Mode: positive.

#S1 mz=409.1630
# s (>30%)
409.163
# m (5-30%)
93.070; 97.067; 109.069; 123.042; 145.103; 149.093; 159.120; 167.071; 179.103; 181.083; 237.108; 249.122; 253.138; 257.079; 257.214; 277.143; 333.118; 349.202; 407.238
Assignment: Tentative composition C22H26NaO6+. It comes off at 317 s.

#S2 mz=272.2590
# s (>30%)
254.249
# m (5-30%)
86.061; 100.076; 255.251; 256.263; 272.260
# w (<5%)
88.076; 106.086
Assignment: Ion formula C16H34NO2+; adduct and structure open. This scan alone may not settle the call. Estimated probability 0.98. It comes off at 320 s.
Peaks: m/z 86.061 C4H8NO+; m/z 88.076 C4H10NO+; m/z 100.076 C5H10NO+; m/z 106.086 C4H12NO2+; m/z 254.249 C16H32NO+ loss of H2O; m/z 272.260 C16H34NO2+ precursor

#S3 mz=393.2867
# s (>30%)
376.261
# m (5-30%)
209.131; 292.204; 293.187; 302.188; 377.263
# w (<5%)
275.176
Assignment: Tentatively CC(C)(C)C(=O)Nc1cc(NC(=O)C(C)(C)C)cc(NC(=O)C(C)(C)C)c1 (C21H33N3O3, [M+NH4]+). Likely class: Benzene and substituted derivatives. Estimated probability 0.67. It comes off at 330 s.
Ranked candidates for C21H33N3O3 [M+NH4]+: CC(C)(C)C(=O)Nc1cc(NC(=O)C(C)(C)C)cc(NC(=O)C(C)(C)C)c1: 0.67; N-[3,5-bis(2-methylbutanoylamino)phenyl]-2-methylbutanamide, CCC(C)C(=O)Nc1cc(NC(=O)C(C)CC)cc(NC(=O)C(C)CC)c1: 0.05; something else: 0.28
Peaks: m/z 275.176 C16H23N2O2+; m/z 292.204 C16H26N3O2+; m/z 293.187 C16H25N2O3+; m/z 302.188 C19H26O3+•; m/z 376.261 C21H34N3O3+ loss of NH3

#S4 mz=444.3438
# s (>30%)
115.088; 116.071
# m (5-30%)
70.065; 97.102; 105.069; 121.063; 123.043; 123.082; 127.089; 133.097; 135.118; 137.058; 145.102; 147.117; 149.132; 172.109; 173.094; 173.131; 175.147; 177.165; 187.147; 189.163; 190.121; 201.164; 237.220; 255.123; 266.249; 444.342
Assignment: Ranked ion formulas (unconfirmed): C23H46N3O5+, score 0.90. The first would be C23H45N3O5 as [M+H]+. Under C23H46N3O5+: assigned ions: 266.249 C17H32NO+, 177.165 C13H21+, 173.094 C7H13N2O3+, 172.109 C7H14N3O2+, 147.117 C11H15+, 145.102 C11H13+, 133.097 C5H13N2O2+, 123.082 C8H11O+, 116.071 C5H10NO2+, 115.088 C5H11N2O+, 97.102 C7H13+, 70.065 C4H8N+. It comes off at 337 s.

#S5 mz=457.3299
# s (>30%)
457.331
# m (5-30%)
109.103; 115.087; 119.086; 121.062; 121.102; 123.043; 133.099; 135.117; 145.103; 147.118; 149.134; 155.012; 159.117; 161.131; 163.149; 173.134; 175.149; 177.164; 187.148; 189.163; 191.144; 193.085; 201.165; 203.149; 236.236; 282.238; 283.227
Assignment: Ion formula C29H45O4+; adduct and structure open. This scan alone may not settle the call. It comes off at 350 s.

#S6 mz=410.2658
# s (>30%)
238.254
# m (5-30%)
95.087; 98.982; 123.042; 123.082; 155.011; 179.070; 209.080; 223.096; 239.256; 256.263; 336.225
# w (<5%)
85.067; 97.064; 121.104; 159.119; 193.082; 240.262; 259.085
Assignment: Ion C19H41NO6P+, likely [M+H]+ of C19H40NO6P; structure open. This scan alone may not settle the call. Estimated probability 0.72. It comes off at 358 s.
Peaks: m/z 123.082 C8H11O+; m/z 155.011 C3H8O5P+; m/z 179.070 C10H11O3+; m/z 238.254 C16H32N+

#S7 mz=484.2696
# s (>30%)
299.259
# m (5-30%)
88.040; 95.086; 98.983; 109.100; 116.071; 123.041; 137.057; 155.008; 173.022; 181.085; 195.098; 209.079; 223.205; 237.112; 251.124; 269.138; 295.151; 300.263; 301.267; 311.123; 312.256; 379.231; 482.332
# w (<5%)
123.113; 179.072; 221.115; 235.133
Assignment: Tentatively the lipid LPS 15:0 (C21H42NO9P, [M+H]+). This scan alone may not settle the call. Estimated probability 0.57. It comes off at 358 s.
Peaks: m/z 88.040 C3H6NO2+; m/z 95.086 C7H11+; m/z 116.071 C5H10NO2+; m/z 173.022 C3H10O6P+; m/z 235.133 C14H19O3+; m/z 299.259 C18H35O3+; m/z 312.256 C18H34NO3+

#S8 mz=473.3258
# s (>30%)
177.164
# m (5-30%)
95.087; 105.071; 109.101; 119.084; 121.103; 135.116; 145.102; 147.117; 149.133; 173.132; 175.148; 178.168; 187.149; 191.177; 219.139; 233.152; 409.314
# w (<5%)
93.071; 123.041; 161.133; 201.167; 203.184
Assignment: Tentative composition C29H45O5+. Estimated probability 0.59. It comes off at 365 s.
Peaks: m/z 95.087 C7H11+; m/z 105.071 C8H9+; m/z 145.102 C11H13+; m/z 147.117 C11H15+; m/z 149.133 C11H17+; m/z 161.133 C12H17+; m/z 173.132 C13H17+; m/z 175.148 C13H19+; m/z 177.164 C13H21+; m/z 187.149 C14H19+; m/z 219.139 C14H19O2+

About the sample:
Organism or sample type: Rhinoceros unicornis
Acquired on: maXis
Study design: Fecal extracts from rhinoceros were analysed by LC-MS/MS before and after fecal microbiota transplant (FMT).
Preparation in this study: Fecal samples extracted with standard methanol extraction; Bruker maXis Impact QTOF, C18 reversed-phase UHPLC, positive polarity LC-MS/MS.
Material: feces
Extract: methanol
Method: maXis C18 UHPLC positive
Dataset: SD Zoo - Rhino FMT - Maxis
Accession: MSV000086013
